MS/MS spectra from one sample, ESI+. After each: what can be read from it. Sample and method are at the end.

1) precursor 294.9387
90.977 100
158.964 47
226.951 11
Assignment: Likely inorganic or metal-containing ion. Elutes at 10.5 min.

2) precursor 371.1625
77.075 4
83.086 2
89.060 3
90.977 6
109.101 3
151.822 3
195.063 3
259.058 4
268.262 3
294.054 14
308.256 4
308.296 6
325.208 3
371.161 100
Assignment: No confident match or formula. Elutes at 10.7 min.

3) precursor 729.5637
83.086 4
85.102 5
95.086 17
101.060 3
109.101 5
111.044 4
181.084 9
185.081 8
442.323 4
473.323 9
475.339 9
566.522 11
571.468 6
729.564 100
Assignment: Tentative composition C43H78NaO7+. Elutes at 11.3 min.
Peak formulas, by exact mass: 729.564 C43H78NaO7+ precursor | 185.081 C9H13O4+ | 181.084 C8H14NaO3+ | 111.044 C6H7O2+ | 109.101 C8H13+ | 101.060 C5H9O2+ | 95.086 C7H11+ | 85.102 C6H13+ | 83.086 C6H11+

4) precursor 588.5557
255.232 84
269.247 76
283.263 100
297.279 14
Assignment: Tentatively the lipid MG 32:0;O (C35H70O5, [M+NH4]+). Elutes at 11.4 min.
Peak formulas, by exact mass: 297.279 C19H37O2+ | 283.263 C18H35O2+ | 269.247 C17H33O2+ | 255.232 C16H31O2+

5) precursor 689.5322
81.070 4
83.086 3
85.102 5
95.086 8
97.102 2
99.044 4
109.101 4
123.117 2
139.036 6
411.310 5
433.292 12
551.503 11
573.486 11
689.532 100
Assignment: Composition C40H74NaO7+; not identified further. Class: Glycerolipids. This ion alone may not settle the call. Elutes at 11.5 min.
Peak formulas, by exact mass: 689.532 C40H74NaO7+ precursor | 573.486 C35H66NaO4+ (loss of C5H8O3) | 551.503 C33H68NaO4+ (loss of C7H6O3) | 411.310 C22H44NaO5+ | 139.036 C5H8NaO3+ | 123.117 C9H15+ | 109.101 C8H13+ | 99.044 C5H7O2+ | 97.102 C7H13+ | 95.086 C7H11+ | 85.102 C6H13+ | 83.086 C6H11+ | 81.070 C6H9+

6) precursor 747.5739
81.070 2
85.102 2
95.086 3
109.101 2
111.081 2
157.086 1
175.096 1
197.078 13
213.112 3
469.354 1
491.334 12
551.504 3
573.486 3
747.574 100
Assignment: Tentative composition C43H80NaO8+. Elutes at 11.7 min.
Peak formulas, by exact mass: 747.574 C43H80NaO8+ precursor | 573.486 C35H66NaO4+ (loss of C8H14O4) | 551.504 C35H67O4+ (loss of C8H13NaO4) | 491.334 C27H48NaO6+ | 469.354 C27H49O6+ | 213.112 C11H17O4+ | 197.078 C8H14NaO4+ | 175.096 C8H15O4+ | 157.086 C8H13O3+ | 111.081 C7H11O+ | 109.101 C8H13+ | 95.086 C7H11+ | 85.102 C6H13+ | 81.070 C6H9+

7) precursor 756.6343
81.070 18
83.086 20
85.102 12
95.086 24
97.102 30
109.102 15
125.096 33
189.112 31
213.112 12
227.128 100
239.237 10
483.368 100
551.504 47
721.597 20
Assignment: Composition C44H86NO8+; not identified further. Class: Glycerolipids. Elutes at 12.4 min.
Peak formulas, by exact mass: 551.504 C35H67O4+ | 239.237 C16H31O+ | 227.128 C12H19O4+ | 213.112 C11H17O4+ | 189.112 C9H17O4+ | 125.096 C8H13O+ | 109.102 C8H13+ | 97.102 C7H13+ | 95.086 C7H11+ | 85.102 C6H13+ | 83.086 C6H11+ | 81.070 C6H9+

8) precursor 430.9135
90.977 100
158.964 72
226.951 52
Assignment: Reads as salt cluster ion (C6H6O12Na7+). Elutes at 12.7 min.

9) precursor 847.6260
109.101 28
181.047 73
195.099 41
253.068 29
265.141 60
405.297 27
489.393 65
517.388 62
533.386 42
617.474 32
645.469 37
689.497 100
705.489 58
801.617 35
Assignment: No confident match or formula. Elutes at 12.9 min.

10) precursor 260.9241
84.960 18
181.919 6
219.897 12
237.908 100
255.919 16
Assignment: Likely inorganic or metal-containing ion. Elutes at 13.5 min.

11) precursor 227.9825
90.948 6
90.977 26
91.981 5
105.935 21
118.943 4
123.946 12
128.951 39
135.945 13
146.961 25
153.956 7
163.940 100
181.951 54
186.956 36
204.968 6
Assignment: Likely inorganic or metal-containing ion. Elutes at 14.2 min.

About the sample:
MS platform: Q Exactive
Method: Q Exactive, positive mode, top5 DDA
Run type: standard
Study: Pseudonitzschia Cell Extracts 191228
Accession: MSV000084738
